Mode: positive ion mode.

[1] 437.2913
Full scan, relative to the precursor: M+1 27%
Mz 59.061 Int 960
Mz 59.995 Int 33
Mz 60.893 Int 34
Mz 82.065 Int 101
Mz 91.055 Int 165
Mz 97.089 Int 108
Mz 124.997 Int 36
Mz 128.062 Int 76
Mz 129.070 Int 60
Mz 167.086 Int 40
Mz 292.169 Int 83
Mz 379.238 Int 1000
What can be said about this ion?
Ranked ion formulas (unconfirmed): C26H37N4O2+ 0.88. Top candidate: [M+H]+ of C26H36N4O2. If C26H37N4O2+: main product ions: 379.238 C24H31N2O2+, 167.086 C13H11+, 129.070 C10H9+, 91.055 C7H7+, 82.065 C5H8N+, 59.061 C2H7N2+. tR 29 s. CE 57.

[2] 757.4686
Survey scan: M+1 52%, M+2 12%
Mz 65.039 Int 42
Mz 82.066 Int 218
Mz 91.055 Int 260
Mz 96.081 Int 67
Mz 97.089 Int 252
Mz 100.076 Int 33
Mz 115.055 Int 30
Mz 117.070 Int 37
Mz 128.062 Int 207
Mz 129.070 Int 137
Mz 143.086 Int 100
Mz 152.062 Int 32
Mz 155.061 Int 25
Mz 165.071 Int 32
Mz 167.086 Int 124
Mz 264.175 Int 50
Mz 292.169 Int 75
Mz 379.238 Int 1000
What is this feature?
Likely doxapram, CCN1CC(CCN2CCOCC2)C(c2ccccc2)(c2ccccc2)C1=O (C24H30N2O2, [2M+H]+). Class: Benzene and substituted derivatives. This ion alone may not settle the call. tR 28 s. CE 57.
Annotated peaks: 65.039: C5H5+; 82.066: C5H8N+; 91.055: C7H7+; 96.081: C6H10N+; 128.062: C10H8+•; 129.070: C10H9+; 143.086: C11H11+; 167.086: C13H11+; 264.175: C19H22N+; 379.238: C24H31N2O2+

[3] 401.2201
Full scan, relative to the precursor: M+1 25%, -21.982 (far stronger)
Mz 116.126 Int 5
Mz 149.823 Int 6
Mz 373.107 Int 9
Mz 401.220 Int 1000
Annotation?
Composition C24H30N2NaO2+; not identified further. This ion alone may not settle the call. tR 28 s. CE 57.

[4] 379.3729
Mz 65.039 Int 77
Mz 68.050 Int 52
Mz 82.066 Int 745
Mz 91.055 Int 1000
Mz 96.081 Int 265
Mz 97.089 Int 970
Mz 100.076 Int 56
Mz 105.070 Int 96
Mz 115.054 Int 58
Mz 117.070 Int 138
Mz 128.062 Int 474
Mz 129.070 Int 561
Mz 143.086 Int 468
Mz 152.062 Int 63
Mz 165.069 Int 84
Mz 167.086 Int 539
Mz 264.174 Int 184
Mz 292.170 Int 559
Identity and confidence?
Small ions: 143.086 C11H11+, 129.070 C10H9+, 117.070 C9H9+, 115.054 C9H7+, 105.070 C8H9+, 100.076 C5H10NO+, 96.081 C6H10N+, 91.055 C7H7+, 82.066 C5H8N+, 68.050 C4H6N+, 65.039 C5H5+. The spectrum may be mixed. tR 29 s. CE 57.

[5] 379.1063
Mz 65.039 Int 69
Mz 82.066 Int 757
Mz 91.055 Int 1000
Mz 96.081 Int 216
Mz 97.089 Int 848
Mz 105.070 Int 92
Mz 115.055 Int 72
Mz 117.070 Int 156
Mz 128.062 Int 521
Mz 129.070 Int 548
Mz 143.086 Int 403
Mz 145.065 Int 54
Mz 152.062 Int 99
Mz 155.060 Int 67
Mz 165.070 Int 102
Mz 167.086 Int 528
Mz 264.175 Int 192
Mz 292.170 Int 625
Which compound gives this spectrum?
Small ions: 143.086 C11H11+, 129.070 C10H9+, 117.070 C9H9+, 115.055 C9H7+, 105.070 C8H9+, 96.081 C6H10N+, 91.055 C7H7+, 82.066 C5H8N+, 65.039 C5H5+. The spectrum may be mixed. tR 29 s. CE 57.

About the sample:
Instrument: Thermo Q Exactive HF hybrid Orbitrap
Treatment: Doxapramhydrochloride
Run type: medium control
Medium: Brain Heart Infusion
Material: bacterial growth medium
Dose: 20 µM
Project: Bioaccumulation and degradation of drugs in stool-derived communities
